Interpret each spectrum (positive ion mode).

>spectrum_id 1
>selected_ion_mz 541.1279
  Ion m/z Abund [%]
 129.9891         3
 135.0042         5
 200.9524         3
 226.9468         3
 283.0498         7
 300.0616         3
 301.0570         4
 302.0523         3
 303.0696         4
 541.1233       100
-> Candidate ion formulas, none certain: C21H25N4O11S+ (83% of fragment height). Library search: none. Observed at 2700 s.

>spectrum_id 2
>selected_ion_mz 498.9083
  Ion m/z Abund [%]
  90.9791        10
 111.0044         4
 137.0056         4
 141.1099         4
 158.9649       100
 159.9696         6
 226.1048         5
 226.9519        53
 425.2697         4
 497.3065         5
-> Reads as inorganic or metal-containing ion. Observed at 2701 s.

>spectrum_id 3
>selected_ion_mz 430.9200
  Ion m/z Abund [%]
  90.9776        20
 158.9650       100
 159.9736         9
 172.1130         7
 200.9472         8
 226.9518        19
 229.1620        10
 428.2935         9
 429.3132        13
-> Reads as inorganic or metal-containing ion. Observed at 2702 s.

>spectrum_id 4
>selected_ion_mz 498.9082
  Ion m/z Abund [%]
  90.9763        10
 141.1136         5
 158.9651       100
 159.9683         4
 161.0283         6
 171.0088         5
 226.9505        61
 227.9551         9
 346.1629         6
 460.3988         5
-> Reads as inorganic or metal-containing ion. Observed at 2702 s.

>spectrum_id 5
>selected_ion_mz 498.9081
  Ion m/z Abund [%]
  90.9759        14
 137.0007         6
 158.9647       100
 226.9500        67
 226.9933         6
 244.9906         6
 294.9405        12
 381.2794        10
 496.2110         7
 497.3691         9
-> Reads as inorganic or metal-containing ion. Observed at 2704 s.

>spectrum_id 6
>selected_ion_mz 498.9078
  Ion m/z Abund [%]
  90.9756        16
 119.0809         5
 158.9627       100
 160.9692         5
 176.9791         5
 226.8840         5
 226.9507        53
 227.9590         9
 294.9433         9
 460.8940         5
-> Reads as inorganic or metal-containing ion. Observed at 2705 s.

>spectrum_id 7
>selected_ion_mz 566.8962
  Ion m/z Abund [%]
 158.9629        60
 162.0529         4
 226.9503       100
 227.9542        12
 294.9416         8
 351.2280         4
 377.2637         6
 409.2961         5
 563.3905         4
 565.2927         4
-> Reads as inorganic or metal-containing ion. Observed at 2705 s.

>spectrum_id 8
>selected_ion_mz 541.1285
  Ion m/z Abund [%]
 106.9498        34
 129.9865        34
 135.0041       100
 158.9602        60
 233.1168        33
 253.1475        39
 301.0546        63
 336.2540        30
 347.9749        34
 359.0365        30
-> Candidate ion formulas, none certain: C21H25N4O11S+ (87% of fragment height). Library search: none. Observed at 2706 s.

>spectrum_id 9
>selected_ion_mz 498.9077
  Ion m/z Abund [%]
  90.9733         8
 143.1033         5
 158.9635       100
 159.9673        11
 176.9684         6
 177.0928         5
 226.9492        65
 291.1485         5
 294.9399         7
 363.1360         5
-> Reads as inorganic or metal-containing ion. Observed at 2706 s.

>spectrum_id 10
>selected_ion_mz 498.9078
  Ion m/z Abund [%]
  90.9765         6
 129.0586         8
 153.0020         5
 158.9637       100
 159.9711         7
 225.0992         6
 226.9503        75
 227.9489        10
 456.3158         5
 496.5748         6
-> Reads as inorganic or metal-containing ion. Observed at 2708 s.

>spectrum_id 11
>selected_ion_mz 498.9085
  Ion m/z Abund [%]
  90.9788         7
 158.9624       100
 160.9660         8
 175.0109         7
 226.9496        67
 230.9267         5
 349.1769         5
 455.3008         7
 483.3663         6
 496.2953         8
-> Reads as inorganic or metal-containing ion. Observed at 2709 s.

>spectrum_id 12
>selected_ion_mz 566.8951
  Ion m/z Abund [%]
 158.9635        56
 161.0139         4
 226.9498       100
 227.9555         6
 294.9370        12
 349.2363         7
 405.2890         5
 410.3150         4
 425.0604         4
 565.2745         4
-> Reads as inorganic or metal-containing ion. Observed at 2709 s.

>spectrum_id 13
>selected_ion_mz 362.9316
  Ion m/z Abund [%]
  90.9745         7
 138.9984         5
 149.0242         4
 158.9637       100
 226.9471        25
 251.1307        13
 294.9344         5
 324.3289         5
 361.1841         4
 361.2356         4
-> Reads as inorganic or metal-containing ion. Observed at 2709 s.

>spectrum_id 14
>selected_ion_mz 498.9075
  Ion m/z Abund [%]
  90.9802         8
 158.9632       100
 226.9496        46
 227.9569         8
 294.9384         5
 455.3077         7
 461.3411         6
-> Reads as inorganic or metal-containing ion. Observed at 2711 s.

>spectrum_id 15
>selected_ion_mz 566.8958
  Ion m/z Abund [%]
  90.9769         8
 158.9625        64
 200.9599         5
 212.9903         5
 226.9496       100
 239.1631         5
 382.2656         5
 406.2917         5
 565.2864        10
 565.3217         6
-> Reads as inorganic or metal-containing ion. Observed at 2711 s.

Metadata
Organism or sample type: Pseudomonas aeruginosa
Acquired on: maXis
Preparation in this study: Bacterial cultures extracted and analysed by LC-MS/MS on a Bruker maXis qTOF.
Treatment: phenazine-1-carboxylic acid
Genotype: phzF2 transposon insertion mutant
Strain: PAO1 phzF2 transposon mutant
Data set: Paeruginosa PAO1 - PhzF2 metabolomics
